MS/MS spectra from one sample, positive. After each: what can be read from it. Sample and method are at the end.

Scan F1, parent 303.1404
138.0973,11.8%
146.0636,60.3% <C6H12NOS+ loss of C7H11NO3>
180.1056,35.1% <C7H18NO2S+ loss of C6H5NO2>
212.1084,12.1%
229.1368,47.6% <C11H21N2OS+ loss of C2H2O3>
240.0969,9.3%
243.1172,12.5% <C11H19N2O2S+ loss of C2H4O2>
255.1162,10.9% <C12H19N2O2S+ loss of CH4O2>
257.1310,100.0% <C12H21N2O2S+ loss of CH2O2>
285.1285,11.7% <C13H21N2O3S+ loss of H2O>
Assignment: Tentative composition C13H23N2O4S+. This scan alone may not settle the call. Estimated probability 0.62. RT = 4.1 min

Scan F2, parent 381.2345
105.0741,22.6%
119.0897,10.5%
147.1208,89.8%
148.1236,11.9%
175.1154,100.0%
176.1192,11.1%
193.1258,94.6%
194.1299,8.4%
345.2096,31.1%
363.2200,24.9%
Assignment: Ranked ion formulas (unconfirmed): C18H37O6S+ 0.25; C19H33N4O2S+ 0.14. RT = 4.2 min

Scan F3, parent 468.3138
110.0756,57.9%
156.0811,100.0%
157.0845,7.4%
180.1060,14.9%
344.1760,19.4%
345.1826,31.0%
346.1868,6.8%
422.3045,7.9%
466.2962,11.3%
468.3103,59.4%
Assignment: Tentative composition C24H42N3O6+. This scan alone may not settle the call. RT = 4.2 min

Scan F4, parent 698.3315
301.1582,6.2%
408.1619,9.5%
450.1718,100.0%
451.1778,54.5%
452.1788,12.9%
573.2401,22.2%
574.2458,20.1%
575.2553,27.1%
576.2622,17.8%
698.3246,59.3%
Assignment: Tentative composition C35H48N5O8S+. This scan alone may not settle the call. Estimated probability 0.69. RT = 4.3 min

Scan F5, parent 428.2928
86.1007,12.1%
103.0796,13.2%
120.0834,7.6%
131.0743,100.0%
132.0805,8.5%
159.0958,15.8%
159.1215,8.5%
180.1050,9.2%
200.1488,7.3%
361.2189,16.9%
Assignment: Tentative composition C25H38N3O3+. Estimated probability 0.54. RT = 4.3 min

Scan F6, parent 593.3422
343.1678,100.0% <C19H23N2O4+>
344.1739,64.5%
345.1784,14.6%
466.2354,6.7% <C26H32N3O5+ loss of C7H13NO>
467.2420,6.8% <C28H35O6+ loss of C5H10N4>
468.2501,13.4% <C26H34N3O5+ loss of C7H11NO>
469.2573,10.9% <C28H37O6+ loss of C5H8N4>
470.2644,7.5% <C26H36N3O5+ loss of C7H9NO>
591.3190,21.7%
593.3341,23.0% <C33H45N4O6+ (precursor)>
Assignment: Likely formula C33H44N4O6 ([M+H]+, ion C33H45N4O6+). Class: Tetrapyrroles and derivatives. This scan alone may not settle the call. Estimated probability 0.82. RT = 4.4 min.
Structure candidates for C33H44N4O6 [M+H]+, most likely first: 10% CCC1=C(C)C(=O)NC1CC1=NC(=Cc2[nH]c(CC3NC(=O)C(CC)C3C)c(C)c2CCC(=O)O)C(CCC(=O)O)=C1C (in silico); 3% CCC=C(C)C(Cc1[nH]c(C=C2N=C(CC3NC(=O)C(C)=C3CC)C(C)=C2CCC(=O)O)c(CCC(=O)O)c1C)NC=O; 87% not listed

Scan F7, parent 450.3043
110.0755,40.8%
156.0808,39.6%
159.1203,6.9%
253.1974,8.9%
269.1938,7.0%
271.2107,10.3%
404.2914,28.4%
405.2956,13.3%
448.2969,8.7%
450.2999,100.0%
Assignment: Not annotated. RT = 4.5 min

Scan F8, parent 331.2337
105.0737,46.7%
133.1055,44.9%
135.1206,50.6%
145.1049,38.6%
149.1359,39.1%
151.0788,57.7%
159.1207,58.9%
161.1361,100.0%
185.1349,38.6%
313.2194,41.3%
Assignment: Ranked ion formulas (unconfirmed): C18H35O3S+ 0.08. RT = 4.7 min

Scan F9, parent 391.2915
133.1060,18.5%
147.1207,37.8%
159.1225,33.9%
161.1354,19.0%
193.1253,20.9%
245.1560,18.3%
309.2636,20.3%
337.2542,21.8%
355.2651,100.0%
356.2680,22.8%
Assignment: Unassigned. RT = 4.8 min

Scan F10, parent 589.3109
299.1420,27.6%
348.2097,15.3% <C22H26N3O+>
392.1997,9.2%
406.2145,14.3% <C24H28N3O3+ loss of C9H13NO3>
421.2387,13.5%
464.2206,69.3%
465.2268,60.4% <C28H33O6+ loss of C5H8N4>
466.2357,100.0% <C26H32N3O5+ loss of C7H9NO>
467.2392,23.5%
589.3042,21.4% <C33H41N4O6+ (precursor)>
Assignment: Likely formula C33H40N4O6 ([M+H]+, ion C33H41N4O6+). Class: Tetrapyrroles and derivatives. Estimated probability 0.87. RT = 4.9 min.
Structure candidates for C33H40N4O6 [M+H]+, most likely first: 13% CC=C1C(=CC2=NC(=Cc3[nH]c(CC4NC(=O)C(CC)=C4C)c(C)c3CCC(=O)O)C(CCC(=O)O)=C2C)NC(=O)C1C (in silico); 87% not listed

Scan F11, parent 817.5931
159.1210,5.2%
337.2555,10.6% <C24H33O+>
355.2661,100.0% <C24H35O2+>
356.2693,27.7%
357.2723,3.2%
373.2767,61.4% <C24H37O3+>
374.2800,17.5%
391.2874,3.3%
Assignment: The ion is C48H81O10+. This scan alone may not settle the call. Estimated probability 0.94. RT = 5.0 min.
Structure candidates for C24H40O5 [2M+H]+, most likely first: 30% cholic acid, CC(CCC(=O)O)C1CCC2C3C(O)CC4CC(O)CCC4(C)C3CC(O)C12C; 70% not listed

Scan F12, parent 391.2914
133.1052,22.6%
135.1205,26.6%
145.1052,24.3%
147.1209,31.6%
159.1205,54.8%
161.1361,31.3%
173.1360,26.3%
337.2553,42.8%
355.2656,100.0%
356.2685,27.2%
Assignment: Ranked ion formulas (unconfirmed): C21H43O4S+ 0.09. RT = 5.1 min

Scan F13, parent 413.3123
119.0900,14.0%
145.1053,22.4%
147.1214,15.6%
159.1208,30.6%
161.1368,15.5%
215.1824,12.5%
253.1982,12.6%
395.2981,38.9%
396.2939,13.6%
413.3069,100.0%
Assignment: Ranked ion formulas (unconfirmed): C24H45O3S+ 0.13. RT = 5.4 min

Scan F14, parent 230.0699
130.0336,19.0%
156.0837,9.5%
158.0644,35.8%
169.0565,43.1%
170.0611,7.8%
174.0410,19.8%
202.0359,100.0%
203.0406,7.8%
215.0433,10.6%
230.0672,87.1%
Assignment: Ranked ion formulas (unconfirmed): C10H16NOS2+ 0.37. RT = 5.7 min

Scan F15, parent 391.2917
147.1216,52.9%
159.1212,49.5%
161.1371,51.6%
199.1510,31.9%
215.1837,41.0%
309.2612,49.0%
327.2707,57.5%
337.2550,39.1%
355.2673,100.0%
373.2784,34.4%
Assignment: Ranked ion formulas (unconfirmed): C21H43O4S+ 0.16. RT = 5.7 min

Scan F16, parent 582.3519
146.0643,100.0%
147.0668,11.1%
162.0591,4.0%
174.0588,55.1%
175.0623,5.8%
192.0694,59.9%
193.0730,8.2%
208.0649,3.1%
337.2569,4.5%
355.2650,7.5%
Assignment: Ranked ion formulas (unconfirmed): C31H52NO7S+ 0.09. RT = 6.1 min

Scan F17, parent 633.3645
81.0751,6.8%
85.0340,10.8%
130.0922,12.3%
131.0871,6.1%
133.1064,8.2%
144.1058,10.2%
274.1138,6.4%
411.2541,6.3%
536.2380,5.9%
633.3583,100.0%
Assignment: No confident match or formula. RT = 6.1 min

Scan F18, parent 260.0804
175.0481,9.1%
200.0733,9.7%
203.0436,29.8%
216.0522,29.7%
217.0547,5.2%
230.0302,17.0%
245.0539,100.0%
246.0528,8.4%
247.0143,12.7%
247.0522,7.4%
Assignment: Ranked ion formulas (unconfirmed): C11H18NO2S2+ 0.17. RT = 6.1 min

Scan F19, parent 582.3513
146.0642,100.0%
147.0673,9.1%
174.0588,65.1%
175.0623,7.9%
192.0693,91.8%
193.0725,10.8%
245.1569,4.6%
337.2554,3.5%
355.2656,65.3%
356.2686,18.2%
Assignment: Tentative composition C34H48NO7+. This scan alone may not settle the call. Much of the strong signal is not assigned to this ion. RT = 6.3 min

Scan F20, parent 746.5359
103.0797,11.4%
117.0948,12.8%
131.0742,100.0%
132.0775,7.7%
175.1361,10.6%
189.1154,13.4%
247.1576,5.5%
305.1992,4.4% <C15H29O6+>
679.4589,4.1%
746.5261,8.5% <C36H76NO14+ (precursor)>
Assignment: Tentative composition C36H76NO14+. Estimated probability 0.83. RT = 6.4 min

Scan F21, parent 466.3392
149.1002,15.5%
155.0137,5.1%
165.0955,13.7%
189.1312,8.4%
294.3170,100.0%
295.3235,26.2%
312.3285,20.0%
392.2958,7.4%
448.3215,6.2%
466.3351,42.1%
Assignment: Ranked ion formulas (unconfirmed): C27H48NO3S+ 0.14. RT = 7.4 min

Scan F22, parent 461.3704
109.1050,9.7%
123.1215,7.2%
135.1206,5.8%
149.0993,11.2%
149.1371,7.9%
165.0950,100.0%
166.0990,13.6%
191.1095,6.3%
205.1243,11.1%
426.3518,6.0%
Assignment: Tentative composition C28H49N2O3+. Much of the strong signal is not assigned to this ion. RT = 7.5 min

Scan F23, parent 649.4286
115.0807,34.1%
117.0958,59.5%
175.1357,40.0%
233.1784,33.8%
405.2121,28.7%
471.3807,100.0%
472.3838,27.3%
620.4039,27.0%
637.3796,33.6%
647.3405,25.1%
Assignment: Unassigned. RT = 7.8 min

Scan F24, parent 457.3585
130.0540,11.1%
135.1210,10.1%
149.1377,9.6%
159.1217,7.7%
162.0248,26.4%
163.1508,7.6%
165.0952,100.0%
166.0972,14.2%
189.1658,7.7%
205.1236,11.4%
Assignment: Tentative composition C26H49O6+. This scan alone may not settle the call. RT = 8.1 min

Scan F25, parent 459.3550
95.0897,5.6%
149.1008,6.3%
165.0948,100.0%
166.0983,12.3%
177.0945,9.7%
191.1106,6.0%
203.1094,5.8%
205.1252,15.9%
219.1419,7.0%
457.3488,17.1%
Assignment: Ranked ion formulas (unconfirmed): C26H51O4S+ 0.11. RT = 8.2 min

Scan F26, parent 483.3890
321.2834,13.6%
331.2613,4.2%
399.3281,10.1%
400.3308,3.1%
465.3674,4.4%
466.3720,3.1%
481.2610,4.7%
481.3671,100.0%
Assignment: Ranked ion formulas (unconfirmed): C32H51O3+ 0.18. RT = 8.2 min

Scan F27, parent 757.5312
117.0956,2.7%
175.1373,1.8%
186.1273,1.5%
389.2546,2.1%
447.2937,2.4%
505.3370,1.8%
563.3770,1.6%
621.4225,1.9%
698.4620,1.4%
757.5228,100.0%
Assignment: Mass differences fit C3H9N to 698.4620. RT = 9.4 min

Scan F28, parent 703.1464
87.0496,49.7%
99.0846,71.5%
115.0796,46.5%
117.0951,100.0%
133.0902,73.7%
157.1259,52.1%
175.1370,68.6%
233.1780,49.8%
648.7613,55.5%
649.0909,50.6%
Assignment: Likely siloxane background ion. This scan alone may not settle the call. Estimated probability 0.93. RT = 9.5 min

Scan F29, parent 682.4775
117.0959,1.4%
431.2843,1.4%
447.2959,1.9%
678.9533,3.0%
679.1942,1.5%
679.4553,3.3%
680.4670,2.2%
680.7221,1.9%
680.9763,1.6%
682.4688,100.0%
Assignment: No confident match or formula. RT = 10.8 min

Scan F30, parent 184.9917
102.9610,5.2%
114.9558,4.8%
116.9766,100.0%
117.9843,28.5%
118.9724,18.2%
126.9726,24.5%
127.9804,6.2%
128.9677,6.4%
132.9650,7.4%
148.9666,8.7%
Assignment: Likely inorganic or metal-containing ion. Estimated probability 0.80. RT = 12.3 min

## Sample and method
Organism: Mus musculus
Acquired on: impact
Time: day 64 post-infection
Health: healthy
Latitude and longitude as deposited: 32.84 N, 117.26 W
Treatment: uninfected control
Material: feces
Infection phase: post
Method: LC-MS C18 positive ESI, maXis Impact
Extract: 50% methanol
Tags: Chagas, fecal, Trypanosoma cruzi
Repository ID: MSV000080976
